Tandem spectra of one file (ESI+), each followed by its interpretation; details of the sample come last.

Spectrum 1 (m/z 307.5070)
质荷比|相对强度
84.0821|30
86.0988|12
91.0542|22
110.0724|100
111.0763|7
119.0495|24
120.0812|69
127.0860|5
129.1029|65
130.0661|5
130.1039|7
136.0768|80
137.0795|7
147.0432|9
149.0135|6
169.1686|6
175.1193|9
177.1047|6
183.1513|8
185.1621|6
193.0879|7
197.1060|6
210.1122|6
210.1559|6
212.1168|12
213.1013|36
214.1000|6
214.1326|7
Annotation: By mass alone: 84.0821 C5H10N+. Formula: undetermined. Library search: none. Eluted at 3.6 min.

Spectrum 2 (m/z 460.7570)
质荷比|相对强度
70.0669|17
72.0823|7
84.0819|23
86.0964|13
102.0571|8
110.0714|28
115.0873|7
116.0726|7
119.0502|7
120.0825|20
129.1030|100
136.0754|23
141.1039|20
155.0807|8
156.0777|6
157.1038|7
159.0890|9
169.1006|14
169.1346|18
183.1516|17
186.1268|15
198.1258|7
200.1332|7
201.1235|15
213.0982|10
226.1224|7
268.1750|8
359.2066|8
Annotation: By mass alone: 115.0873 C5H11N2O+, 86.0964 C5H12N+, 84.0819 C5H10N+, 72.0823 C4H10N+. Formula: undetermined. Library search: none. Eluted at 3.6 min.

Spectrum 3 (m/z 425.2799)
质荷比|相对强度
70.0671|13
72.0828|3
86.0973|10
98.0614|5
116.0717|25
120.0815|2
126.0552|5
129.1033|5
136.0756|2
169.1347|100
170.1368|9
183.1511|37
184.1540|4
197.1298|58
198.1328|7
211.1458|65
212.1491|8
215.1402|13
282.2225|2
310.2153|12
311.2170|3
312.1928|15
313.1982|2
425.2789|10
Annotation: By mass alone: 169.1347 C9H17N2O+, 116.0717 C5H10NO2+, 86.0973 C5H12N+. Candidate ion formulas, none certain: C23H41N2O3S+ 0.09. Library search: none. Eluted at 3.6 min.

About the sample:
Source given for the study: food metagenome
MS platform: maXis
Material: Chuck_roast_raw
Data set: Qemistree Food data set with inputs
Accession: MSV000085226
